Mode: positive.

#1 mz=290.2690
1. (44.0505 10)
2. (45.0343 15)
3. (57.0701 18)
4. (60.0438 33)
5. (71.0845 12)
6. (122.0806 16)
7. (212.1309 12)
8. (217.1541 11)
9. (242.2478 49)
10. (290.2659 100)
Candidate ion formulas, none certain: C16H36NO3+ (score 0.77, explains 40%). Top candidate: [M+H]+ of C16H35NO3. If C16H36NO3+: fragments: 242.2478 C15H32NO+, 122.0806 C4H12NO3+, 71.0845 C5H11+, 60.0438 C2H6NO+, 57.0701 C4H9+, 45.0343 C2H5O+. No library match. RT = 4.6 min

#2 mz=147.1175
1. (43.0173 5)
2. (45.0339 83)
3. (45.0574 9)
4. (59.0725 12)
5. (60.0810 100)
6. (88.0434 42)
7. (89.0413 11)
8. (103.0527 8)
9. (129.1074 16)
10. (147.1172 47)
Precursor loses H2O to 129.1074, C3H9N to 88.0434. Formula: undetermined. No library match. RT = 4.6 min

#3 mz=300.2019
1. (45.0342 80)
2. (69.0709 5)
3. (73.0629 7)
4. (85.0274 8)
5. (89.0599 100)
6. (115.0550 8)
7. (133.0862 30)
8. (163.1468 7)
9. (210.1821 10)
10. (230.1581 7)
[M+NH4]+ of C12H26O7; probably Hexaethylene glycol, OCCOCCOCCOCCOCCOCCO or a near isomer. RT = 4.7 min.
Possible structures for C12H26O7 [M+NH4]+ (probability): Hexaethylene glycol, OCCOCCOCCOCCOCCOCCO (44%); something else (56%)
Peaks: 45.0342 = C2H5O+; 89.0599 = C4H9O2+; 115.0550 = C9H7+ (loss of C3H23NO7); 133.0862 = C6H13O3+ (loss of C6H17NO4)

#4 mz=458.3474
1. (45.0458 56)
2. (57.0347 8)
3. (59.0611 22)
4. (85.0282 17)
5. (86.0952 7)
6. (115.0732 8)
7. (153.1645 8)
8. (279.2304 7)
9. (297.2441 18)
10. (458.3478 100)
Best ion formula, uncertain: C25H48NO6+. The call may need more than this one scan. RT = 4.7 min

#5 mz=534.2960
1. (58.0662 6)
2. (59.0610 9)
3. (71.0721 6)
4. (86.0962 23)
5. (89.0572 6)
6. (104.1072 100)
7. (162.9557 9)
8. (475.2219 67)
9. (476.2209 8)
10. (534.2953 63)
Likely the lipid LPC 16:0 (C24H50NO7P, [M+K]+). RT = 5.0 min.
Peaks: 86.0962 = C5H12N+; 104.1072 = C5H14NO+; 162.9557 = C2H5KO4P+; 475.2219 = C21H41KO7P+ (loss of C3H9N); 534.2953 = precursor

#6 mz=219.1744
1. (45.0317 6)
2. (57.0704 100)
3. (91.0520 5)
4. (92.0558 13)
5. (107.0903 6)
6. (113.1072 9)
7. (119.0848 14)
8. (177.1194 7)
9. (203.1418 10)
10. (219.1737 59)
Best ion formula, uncertain: C15H23O+. The call may need more than this one scan. RT = 5.1 min.
Possible structures for C15H22O [M+H]+ (probability): C=C1C=C(C(C)(C)C)C(=O)C(C(C)(C)C)=C1 (13%); 3,5-Di-tert-butylbenzaldehyde, CC(C)(C)c1cc(C=O)cc(C(C)(C)C)c1 (4%); something else (83%)
Peaks: 57.0704 = C4H9+ (loss of C11H14O); 119.0848 = C9H11+ (loss of C6H12O); 219.1737 = precursor

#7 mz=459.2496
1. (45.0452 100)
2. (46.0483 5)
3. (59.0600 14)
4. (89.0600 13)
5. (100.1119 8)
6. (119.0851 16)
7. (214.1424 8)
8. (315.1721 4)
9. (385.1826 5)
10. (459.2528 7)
Small ions: 119.0851 C9H11+, 100.1119 C6H14N+, 89.0600 C4H9O2+, 59.0600 C2H7N2+. Formula: undetermined. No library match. RT = 5.1 min

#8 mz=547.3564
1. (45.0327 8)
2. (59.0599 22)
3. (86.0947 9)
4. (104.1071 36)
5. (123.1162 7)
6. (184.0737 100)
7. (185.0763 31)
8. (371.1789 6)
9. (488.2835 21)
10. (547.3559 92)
Precursor loses C3H9N to 488.2835. Small ions: 123.1162 C9H15+, 104.1071 C5H14NO+, 59.0599 C2H7N2+. Often a marker: 104.1071 (choline); isomers are possible. Formula: undetermined. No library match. RT = 5.2 min

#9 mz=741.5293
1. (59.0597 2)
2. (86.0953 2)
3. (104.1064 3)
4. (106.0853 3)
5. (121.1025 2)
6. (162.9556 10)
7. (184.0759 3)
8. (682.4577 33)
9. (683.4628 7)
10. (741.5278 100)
Precursor loses C3H9N to 682.4577. Small ions: 104.1064 C5H14NO+, 59.0597 C2H7N2+. Formula: undetermined. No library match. RT = 5.5 min

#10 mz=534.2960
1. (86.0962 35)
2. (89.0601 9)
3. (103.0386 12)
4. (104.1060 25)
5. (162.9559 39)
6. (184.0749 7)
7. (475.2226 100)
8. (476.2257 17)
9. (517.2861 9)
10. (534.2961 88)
C24H50KNO7P+; most likely C24H50NO7P as [M+K]+. No structure assigned. RT = 5.8 min.
Peaks: 86.0962 = C5H12N+; 103.0386 = C4H7O3+; 104.1060 = C5H14NO+; 162.9559 = C2H5KO4P+; 184.0749 = C12H10NO+; 475.2226 = C21H41KO7P+ (loss of C3H9N); 534.2961 = precursor

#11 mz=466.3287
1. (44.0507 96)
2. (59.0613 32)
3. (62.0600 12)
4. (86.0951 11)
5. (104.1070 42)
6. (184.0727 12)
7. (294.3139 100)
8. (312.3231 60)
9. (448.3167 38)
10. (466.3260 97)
Small ions: 104.1070 C5H14NO+, 62.0600 C2H8NO+. Often a marker: 104.1070 (choline); isomers are possible. Formula: undetermined. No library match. RT = 6.1 min

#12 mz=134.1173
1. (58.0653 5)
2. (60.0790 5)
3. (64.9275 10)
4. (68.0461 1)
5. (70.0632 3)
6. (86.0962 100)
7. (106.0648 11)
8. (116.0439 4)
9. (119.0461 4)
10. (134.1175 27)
Best ion formula, uncertain: C6H16NO2+. The call may need more than this one scan. RT = 6.2 min.
Peaks: 58.0653 = C3H8N+ (loss of C3H8O2); 86.0962 = C5H12N+ (loss of CH4O2); 134.1175 = precursor

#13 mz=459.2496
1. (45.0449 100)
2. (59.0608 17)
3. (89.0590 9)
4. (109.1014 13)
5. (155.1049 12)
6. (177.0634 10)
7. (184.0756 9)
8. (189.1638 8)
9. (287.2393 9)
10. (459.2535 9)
Small ions: 109.1014 C8H13+, 59.0608 C2H7N2+. Formula: undetermined. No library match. RT = 6.3 min

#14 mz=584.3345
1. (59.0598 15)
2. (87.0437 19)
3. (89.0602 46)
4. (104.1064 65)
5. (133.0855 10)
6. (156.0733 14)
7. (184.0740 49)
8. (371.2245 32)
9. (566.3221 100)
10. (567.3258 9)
Best ion formula, uncertain: C30H51NO8P+. RT = 6.3 min.
Peaks: 87.0437 = C4H7O2+; 104.1064 = C5H14NO+; 184.0740 = C5H15NO4P+; 566.3221 = C30H49NO7P+ (loss of H2O)

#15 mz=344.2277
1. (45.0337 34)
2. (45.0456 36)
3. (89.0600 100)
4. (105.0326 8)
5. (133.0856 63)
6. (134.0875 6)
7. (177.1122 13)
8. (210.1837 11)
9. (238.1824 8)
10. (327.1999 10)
Small ions: 133.0856 C6H13O3+, 89.0600 C4H9O2+, 45.0337 C2H5O+. Often a marker: 133.0856 (polyethylene glycol unit), 89.0600 (polyethylene glycol unit); isomers are possible. Formula: undetermined. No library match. RT = 6.4 min

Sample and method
Organism: Homo sapiens
Instrument: 6545 Q-TOF LC/MS
Dose: 2 uL injection
Study: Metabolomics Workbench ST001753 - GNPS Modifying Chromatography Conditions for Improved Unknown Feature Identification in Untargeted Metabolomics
